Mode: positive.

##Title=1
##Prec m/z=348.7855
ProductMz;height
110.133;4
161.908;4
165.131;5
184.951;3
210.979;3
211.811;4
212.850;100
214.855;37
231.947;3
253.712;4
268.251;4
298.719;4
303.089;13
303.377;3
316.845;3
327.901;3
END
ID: Likely inorganic or metal-containing ion. Estimated probability 0.65. It comes off at 1.9 min.

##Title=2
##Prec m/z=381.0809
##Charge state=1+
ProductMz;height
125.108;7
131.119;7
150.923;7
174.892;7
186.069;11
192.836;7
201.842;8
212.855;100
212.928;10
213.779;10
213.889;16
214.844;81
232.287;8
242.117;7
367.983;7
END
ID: Likely inorganic or metal-containing ion. Estimated probability 0.65. It comes off at 2.0 min.

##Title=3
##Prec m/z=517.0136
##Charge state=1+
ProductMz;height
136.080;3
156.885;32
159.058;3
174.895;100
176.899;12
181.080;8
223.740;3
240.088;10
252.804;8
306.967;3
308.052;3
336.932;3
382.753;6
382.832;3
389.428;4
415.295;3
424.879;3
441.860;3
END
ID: Likely inorganic or metal-containing ion. Estimated probability 0.65. It comes off at 2.4 min.

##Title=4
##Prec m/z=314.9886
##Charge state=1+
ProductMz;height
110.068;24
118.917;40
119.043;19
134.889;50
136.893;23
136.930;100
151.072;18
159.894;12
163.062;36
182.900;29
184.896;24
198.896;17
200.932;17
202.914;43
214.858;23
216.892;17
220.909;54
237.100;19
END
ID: Likely inorganic or metal-containing ion. Estimated probability 0.65. It comes off at 2.6 min.

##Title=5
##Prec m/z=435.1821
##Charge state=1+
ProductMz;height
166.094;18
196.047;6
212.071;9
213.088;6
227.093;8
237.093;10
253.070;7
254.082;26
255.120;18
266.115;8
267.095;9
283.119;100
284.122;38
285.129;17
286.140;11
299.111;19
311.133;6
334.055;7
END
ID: Tentative composition C19H27N6O4S+. Estimated probability 0.57. It comes off at 11.6 min.
Possible structures for C19H26N6O4S [M+H]+ (probability): CCCc1nc(C)c2c(=O)[nH]c(-c3cc(S(=O)(=O)NCCN)ccc3OCC)nn12, p=0.19; none of these, p=0.81
Peaks: 196.047 C6H6N5O3+; 212.071 C13H10NO2+; 213.088 C10H9N6+; 254.082 C10H14N4O2S+•; 267.095 C16H15N2S+; 311.133 C17H19N4S+

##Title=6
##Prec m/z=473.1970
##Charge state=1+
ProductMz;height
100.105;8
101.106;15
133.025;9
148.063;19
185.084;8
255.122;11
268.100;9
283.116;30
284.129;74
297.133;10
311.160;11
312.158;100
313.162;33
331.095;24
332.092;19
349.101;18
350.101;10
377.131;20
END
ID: Ion C22H29N6O4S+, likely [M+H]+ of C22H28N6O4S; structure open. Estimated probability 0.74. It comes off at 18.4 min.
Possible structures for C22H28N6O4S [M+H]+ (probability): CCCc1nc(C)c2c(=O)[nH]c(-c3cc(S(=O)(=O)N4C=CN(C)CC4)ccc3OCC)nn12 (in silico), p=0.13; none of these, p=0.87
Peaks: 101.106 C5H13N2+; 148.063 C8H8N2O+•; 255.122 C11H17N3O4+•; 268.100 C13H18NO3S+; 284.129 C17H18NO3+; 297.133 C8H21N6O4S+; 311.160 C13H21N5O4+•; 349.101 C20H17N2O2S+; 377.131 C20H19N5OS+•

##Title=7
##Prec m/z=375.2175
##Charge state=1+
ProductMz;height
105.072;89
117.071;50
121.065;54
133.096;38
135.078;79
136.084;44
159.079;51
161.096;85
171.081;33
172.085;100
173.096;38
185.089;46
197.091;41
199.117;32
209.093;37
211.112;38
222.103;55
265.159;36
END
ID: Composition C22H31O5+; not identified further. Much of the strong signal is not assigned to this ion. It comes off at 20.8 min.

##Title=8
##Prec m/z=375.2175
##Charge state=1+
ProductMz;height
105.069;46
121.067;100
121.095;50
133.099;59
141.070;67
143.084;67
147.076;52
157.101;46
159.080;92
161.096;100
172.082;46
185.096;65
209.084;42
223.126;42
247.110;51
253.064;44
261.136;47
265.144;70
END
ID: Tentative composition C22H31O5+. Much of the strong signal is not assigned to this ion. It comes off at 20.9 min.

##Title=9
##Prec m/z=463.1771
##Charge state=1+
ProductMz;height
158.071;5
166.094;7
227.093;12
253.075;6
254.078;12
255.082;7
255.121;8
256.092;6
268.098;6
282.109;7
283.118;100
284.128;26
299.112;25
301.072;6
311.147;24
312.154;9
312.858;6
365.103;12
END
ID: Tentative composition C20H27N6O5S+. Estimated probability 0.57. It comes off at 21.0 min.
Possible structures for C20H26N6O5S [M+H]+ (probability): CCCc1nc(C)c2c(=O)[nH]c(-c3cc(S(=O)(=O)NCCNC=O)ccc3OCC)nn12 (in silico), p=0.11; none of these, p=0.89
Peaks: 158.071 C9H8N3+; 254.078 C10H12N3O5+; 282.109 C12H16N3O5+; 311.147 C12H19N6O4+; 365.103 C14H17N6O4S+ (loss of C6H10O)

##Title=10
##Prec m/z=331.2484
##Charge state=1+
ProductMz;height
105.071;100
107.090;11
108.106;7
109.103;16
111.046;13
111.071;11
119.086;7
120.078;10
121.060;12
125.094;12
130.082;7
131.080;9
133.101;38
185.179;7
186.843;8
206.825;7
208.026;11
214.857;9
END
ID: Tentative composition C18H35O5+. Estimated probability 0.50. It comes off at 25.6 min.
Peaks: 105.071 C8H9+; 119.086 C9H11+; 133.101 C10H13+

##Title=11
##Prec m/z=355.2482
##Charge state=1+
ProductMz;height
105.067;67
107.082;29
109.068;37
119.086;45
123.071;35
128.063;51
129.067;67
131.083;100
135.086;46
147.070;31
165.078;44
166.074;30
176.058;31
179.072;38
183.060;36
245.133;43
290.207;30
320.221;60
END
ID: Tentative composition C20H35O5+. Much of the strong signal is not assigned to this ion. It comes off at 27.2 min.

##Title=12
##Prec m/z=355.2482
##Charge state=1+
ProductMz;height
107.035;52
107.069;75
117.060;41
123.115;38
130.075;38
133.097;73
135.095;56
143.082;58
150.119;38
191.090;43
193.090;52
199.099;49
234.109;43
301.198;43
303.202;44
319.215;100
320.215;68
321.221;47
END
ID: Tentative composition C20H35O5+. A better scan would help confirm this. Much of the strong signal is not assigned to this ion. It comes off at 27.3 min.

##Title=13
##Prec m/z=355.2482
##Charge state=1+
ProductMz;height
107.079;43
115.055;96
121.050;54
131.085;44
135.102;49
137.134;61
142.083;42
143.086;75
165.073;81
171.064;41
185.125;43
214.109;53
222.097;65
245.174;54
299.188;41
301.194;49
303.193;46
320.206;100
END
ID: Tentative composition C20H35O5+. A better scan would help confirm this. Much of the strong signal is not assigned to this ion. It comes off at 27.4 min.

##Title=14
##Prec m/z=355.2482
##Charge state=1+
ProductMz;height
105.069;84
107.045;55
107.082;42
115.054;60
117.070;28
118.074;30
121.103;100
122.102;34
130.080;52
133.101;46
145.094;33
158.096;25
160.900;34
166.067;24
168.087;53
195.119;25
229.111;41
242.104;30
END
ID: Tentative composition C20H35O5+. Much of the strong signal is not assigned to this ion. It comes off at 28.0 min.

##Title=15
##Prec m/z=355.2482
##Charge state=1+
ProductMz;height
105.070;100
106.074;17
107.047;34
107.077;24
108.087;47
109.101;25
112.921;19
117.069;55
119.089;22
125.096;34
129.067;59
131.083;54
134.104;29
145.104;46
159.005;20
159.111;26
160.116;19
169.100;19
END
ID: Tentative composition C20H35O5+. Much of the strong signal is not assigned to this ion. It comes off at 28.1 min.

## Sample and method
Organism: Homo sapiens
Instrument: 6530 QTOF
Time: 4 h
Study: sildenafil human invitro metabolites as time
Tags: sildenafil, metabolism
